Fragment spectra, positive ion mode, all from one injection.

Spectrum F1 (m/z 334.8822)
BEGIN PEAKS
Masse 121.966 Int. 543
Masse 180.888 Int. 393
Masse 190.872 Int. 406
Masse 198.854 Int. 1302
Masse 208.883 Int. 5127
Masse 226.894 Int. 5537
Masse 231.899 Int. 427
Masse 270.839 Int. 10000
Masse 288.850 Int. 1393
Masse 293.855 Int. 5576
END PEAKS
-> Reads as inorganic or metal-containing ion. Estimated probability 0.80. It comes off at 6.2 min.

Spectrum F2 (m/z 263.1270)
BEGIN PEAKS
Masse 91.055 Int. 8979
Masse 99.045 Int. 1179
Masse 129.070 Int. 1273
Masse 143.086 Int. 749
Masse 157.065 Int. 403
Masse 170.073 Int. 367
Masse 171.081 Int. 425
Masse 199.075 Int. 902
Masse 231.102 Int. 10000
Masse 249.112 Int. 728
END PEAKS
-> Best ion formula, uncertain: C15H19O4+. This spectrum alone may not be enough to confirm it. Estimated probability 0.53. It comes off at 6.2 min.
Fragment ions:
249.112 C14H17O4+ (CH2 lost)
231.102 C14H15O3+ (CH4O lost)
199.075 C13H11O2+ (C2H8O2 lost)
171.081 C12H11O+ (C3H8O3 lost)
157.065 C11H9O+ (C4H10O3 lost)
143.086 C11H11+ (C4H8O4 lost)
129.070 C10H9+ (C5H10O4 lost)
99.045 C5H7O2+ (C10H12O2 lost)
91.055 C7H7+ (C8H12O4 lost)

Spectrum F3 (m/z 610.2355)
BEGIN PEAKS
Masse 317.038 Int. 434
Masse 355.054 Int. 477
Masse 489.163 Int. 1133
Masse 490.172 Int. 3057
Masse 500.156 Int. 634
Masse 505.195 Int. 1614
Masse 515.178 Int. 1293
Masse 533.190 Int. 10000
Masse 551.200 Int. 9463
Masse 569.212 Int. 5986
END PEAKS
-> Unknown. It comes off at 6.0 min.

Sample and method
Organism: Alteromonas
Mass spectrometer: Q Exactive
Method: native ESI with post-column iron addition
Extract: PPL SPE, acidified to pH 2
Medium: iron-free medium
Genotype: wild type
Project: Altermonas Iron Limiting Media Metabolomic Profling
Tags: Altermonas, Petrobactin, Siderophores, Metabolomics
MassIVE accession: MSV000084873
